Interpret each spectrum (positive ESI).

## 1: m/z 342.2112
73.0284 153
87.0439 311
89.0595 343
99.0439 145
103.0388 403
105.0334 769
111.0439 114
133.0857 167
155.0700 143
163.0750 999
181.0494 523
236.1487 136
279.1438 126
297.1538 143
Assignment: Ion C14H32NO8+, likely [M+NH4]+ of C14H28O8; structure open. This scan alone may not settle the call. Confidence 0.77. Retention 0.5 min.
Annotated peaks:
  297.1538 C12H25O8+ (loss of C2H7N)
  279.1438 C12H23O7+ (loss of C2H9NO)
  236.1487 C10H22NO5+
  181.0494 C9H9O4+
  163.0750 C10H11O2+
  155.0700 C8H11O3+
  133.0857 C6H13O3+
  111.0439 C6H7O2+
  105.0334 C7H5O+
  103.0388 C4H7O3+
  99.0439 C5H7O2+
  89.0595 C4H9O2+
  87.0439 C4H7O2+
  73.0284 C3H5O2+

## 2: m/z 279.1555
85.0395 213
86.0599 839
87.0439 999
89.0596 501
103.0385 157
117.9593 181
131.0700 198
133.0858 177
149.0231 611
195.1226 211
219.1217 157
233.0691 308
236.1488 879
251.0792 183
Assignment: Losses from the precursor: HNCO to 236.1488. Small ions: 133.0858 C6H13O3+, 131.0700 C6H11O3+, 103.0385 C4H7O3+, 89.0596 C4H9O2+, 87.0439 C4H7O2+, 86.0599 C4H8NO+, 85.0395 C3H5N2O+. Often a marker: 133.0858 (polyethylene glycol unit), 89.0596 (polyethylene glycol unit); isomers are possible. Retention 0.5 min.

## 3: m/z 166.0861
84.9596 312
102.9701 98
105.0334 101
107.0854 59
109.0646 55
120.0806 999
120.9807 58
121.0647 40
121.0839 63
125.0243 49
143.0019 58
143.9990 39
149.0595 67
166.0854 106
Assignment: Likely Phenylalanine, NC(Cc1ccccc1)C(=O)O (C9H11NO2, [M+H]+). Class: Carboxylic acids and derivatives. Confidence 0.89. Retention 0.6 min.
Annotated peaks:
  166.0854 C9H12NO2+ (precursor)
  149.0595 C9H9O2+ (loss of NH3)
  121.0647 C8H9O+ (loss of CH3NO)
  120.0806 C8H10N+ phenylalanine immonium
  109.0646 C7H9O+ (loss of C2H3NO)
  107.0854 C8H11+ (loss of CHNO2)
  105.0334 C7H5O+ (loss of C2H7NO)
Possible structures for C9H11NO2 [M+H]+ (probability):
  Phenylalanine, NC(Cc1ccccc1)C(=O)O (89%)
  something else (11%)

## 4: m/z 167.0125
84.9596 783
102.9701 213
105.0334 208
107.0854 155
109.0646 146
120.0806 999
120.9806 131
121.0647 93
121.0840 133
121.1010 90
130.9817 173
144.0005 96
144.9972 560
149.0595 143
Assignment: Reads as inorganic or metal-containing ion. This scan alone may not settle the call. Confidence 0.78. Retention 0.6 min.

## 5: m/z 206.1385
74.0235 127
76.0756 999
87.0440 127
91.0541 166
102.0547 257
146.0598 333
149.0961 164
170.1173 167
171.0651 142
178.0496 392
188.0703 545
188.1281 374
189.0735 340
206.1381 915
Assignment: Likely Dexpanthenol, CC(C)(CO)C(O)C(=O)NCCCO or a close isomer (C9H19NO4, [M+H]+). Confidence 0.80. Retention 0.6 min.
Annotated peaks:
  206.1381 C9H20NO4+ (precursor)
  188.1281 C9H18NO3+ (loss of H2O)
  170.1173 C9H16NO2+ (loss of 2 H2O)
  102.0547 C4H8NO2+
  91.0541 C7H7+
  87.0440 C4H7O2+
  76.0756 C3H10NO+
  74.0235 C2H4NO2+
Possible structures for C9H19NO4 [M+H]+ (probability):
  Dexpanthenol, CC(C)(CO)C(O)C(=O)NCCCO (47%)
  4,4-dihydroxy-N-(3-hydroxypropyl)-3,3-dimethylbutanamide, CC(C)(CC(=O)NCCCO)C(O)O (3%)
  something else (50%)

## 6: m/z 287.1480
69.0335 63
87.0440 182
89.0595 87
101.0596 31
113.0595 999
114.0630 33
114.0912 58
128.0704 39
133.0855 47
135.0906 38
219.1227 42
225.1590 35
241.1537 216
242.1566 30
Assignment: Ion C14H23O6+, likely [M+H]+ of C14H22O6; structure open. This scan alone may not settle the call. Confidence 0.72. Retention 0.6 min.
Annotated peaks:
  219.1227 C10H19O5+ (loss of C4H4O)
  133.0855 C6H13O3+
  113.0595 C6H9O2+
  89.0595 C4H9O2+
  87.0440 C4H7O2+
  69.0335 C4H5O+
Possible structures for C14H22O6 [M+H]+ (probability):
  C=C(C)C(=O)OCCOCCOCCOC(=O)C(=C)C (32%)
  something else (68%)

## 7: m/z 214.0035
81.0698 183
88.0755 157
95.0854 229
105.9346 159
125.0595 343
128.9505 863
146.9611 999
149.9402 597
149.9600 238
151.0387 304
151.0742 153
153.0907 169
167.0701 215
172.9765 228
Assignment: Reads as iron adduct ion (FeC6H10N2O3+). Confidence 0.76. Retention 0.6 min.

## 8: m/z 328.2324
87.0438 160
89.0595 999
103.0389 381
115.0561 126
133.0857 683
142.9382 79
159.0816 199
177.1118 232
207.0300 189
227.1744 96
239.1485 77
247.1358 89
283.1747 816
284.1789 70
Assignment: Tentatively CCOCCOCCOCCOCCOCCOCCO (C14H30O7, [M+NH4]+). Class: Organooxygen compounds. Confidence 0.58. Retention 0.6 min.
Annotated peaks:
  283.1747 C12H27O7+ (loss of C2H7N)
  239.1485 C10H23O6+ (loss of C4H11NO)
  177.1118 C8H17O4+
  133.0857 C6H13O3+
  103.0389 C4H7O3+
  89.0595 C4H9O2+
  87.0438 C4H7O2+
Possible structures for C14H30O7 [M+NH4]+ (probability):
  CCOCCOCCOCCOCCOCCOCCO (58%)
  something else (42%)

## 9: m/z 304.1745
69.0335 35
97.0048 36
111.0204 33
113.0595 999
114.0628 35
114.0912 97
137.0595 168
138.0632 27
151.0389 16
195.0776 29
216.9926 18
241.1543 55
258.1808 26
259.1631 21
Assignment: Likely C=C(C)C(=O)OCCOCCOCCOC(=O)C(=C)C (C14H22O6, [M+NH4]+). Class: Carboxylic acids and derivatives. Confidence 0.74. Retention 0.6 min.
Annotated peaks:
  137.0595 C8H9O2+
  113.0595 C6H9O2+ (piece *CCOC(=O)C(=C)C)
Possible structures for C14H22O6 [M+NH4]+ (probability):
  C=C(C)C(=O)OCCOCCOCCOC(=O)C(=C)C (74%)
  something else (26%)

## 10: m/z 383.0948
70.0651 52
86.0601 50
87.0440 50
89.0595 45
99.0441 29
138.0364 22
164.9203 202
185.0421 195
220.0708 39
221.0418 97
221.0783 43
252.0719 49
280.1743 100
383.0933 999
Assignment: Losses from the precursor: C6H10O5 to 221.0418. Small ions: 99.0441 C5H7O2+, 89.0595 C4H9O2+, 87.0440 C4H7O2+, 86.0601 C4H8NO+, 70.0651 C4H8N+. Often a marker: 89.0595 (polyethylene glycol unit), 70.0651 (proline immonium); isomers are possible. Retention 0.7 min.

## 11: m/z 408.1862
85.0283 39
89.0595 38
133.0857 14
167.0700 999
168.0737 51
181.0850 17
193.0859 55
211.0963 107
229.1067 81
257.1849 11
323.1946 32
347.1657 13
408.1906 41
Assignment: [M+NH4]+ of C17H26O10; a weak lead is COc1cc(CC(O)CO)cc(OC)c1OC1OC(CO)C(O)C(O)C1O or something close to it. Confidence 0.53. Retention 0.7 min.
Annotated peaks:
  408.1906 C17H30NO10+ (precursor)
  229.1067 C11H17O5+
  211.0963 C11H15O4+
  193.0859 C11H13O3+
  167.0700 C9H11O3+
Possible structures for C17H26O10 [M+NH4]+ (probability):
  COc1cc(CC(O)CO)cc(OC)c1OC1OC(CO)C(O)C(O)C1O (53%)
  Todatriol glucoside, COc1cc(CC(O)COC2OC(CO)C(O)C(O)C2O)cc(O)c1OC (10%)
  COc1cc(CC(O)COC2OC(CO)C(O)C(O)C2O)cc(OC)c1O (6%)
  something else (31%)

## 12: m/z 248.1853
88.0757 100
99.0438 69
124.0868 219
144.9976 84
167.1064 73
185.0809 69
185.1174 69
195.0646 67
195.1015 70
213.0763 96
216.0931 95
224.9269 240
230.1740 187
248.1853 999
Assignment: Best ion formula, uncertain: C12H26NO4+. This scan alone may not settle the call. Retention 0.7 min.

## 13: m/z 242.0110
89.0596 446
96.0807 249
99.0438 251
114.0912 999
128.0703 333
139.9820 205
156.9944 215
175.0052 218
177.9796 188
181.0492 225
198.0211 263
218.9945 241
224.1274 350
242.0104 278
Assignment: Reads as iron adduct ion (FeC8H12NO4+). This scan alone may not settle the call. Confidence 0.79. Retention 0.7 min.

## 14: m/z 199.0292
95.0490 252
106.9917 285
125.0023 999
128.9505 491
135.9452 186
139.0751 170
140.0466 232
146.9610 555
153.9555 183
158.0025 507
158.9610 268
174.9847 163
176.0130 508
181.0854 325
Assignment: Unknown. Retention 0.7 min.

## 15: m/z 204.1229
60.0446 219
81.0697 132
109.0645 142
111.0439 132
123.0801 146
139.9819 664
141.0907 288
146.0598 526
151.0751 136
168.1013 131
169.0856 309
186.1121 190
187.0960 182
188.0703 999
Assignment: The ion is C9H18NO4+. Confidence 0.99. Retention 0.7 min.
Annotated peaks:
  187.0960 C9H15O4+ (loss of NH3)
  186.1121 C9H16NO3+ (loss of H2O)
  169.0856 C9H13O3+ (loss of H2O + NH3)
  168.1013 C9H14NO2+ (loss of 2 H2O)
  151.0751 C9H11O2+ (loss of 2 H2O + NH3)
  141.0907 C8H13O2+ (loss of CH5NO2)
  123.0801 C8H11O+ (loss of CH7NO3)
  111.0439 C6H7O2+ (loss of C3H11NO2)
  109.0645 C7H9O+ (loss of C2H9NO3)
  81.0697 C6H9+

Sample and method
Source given for the study: built environment
MS platform: Q Exactive
Preparation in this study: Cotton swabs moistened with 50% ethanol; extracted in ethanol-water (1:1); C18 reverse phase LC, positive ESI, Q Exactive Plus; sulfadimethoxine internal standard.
Run details: material: cloth surface swab; method: C18 positive ESI Q Exactive Plus; extract: 50% ethanol; setting: research building; surface location: elevatorFloor
Study: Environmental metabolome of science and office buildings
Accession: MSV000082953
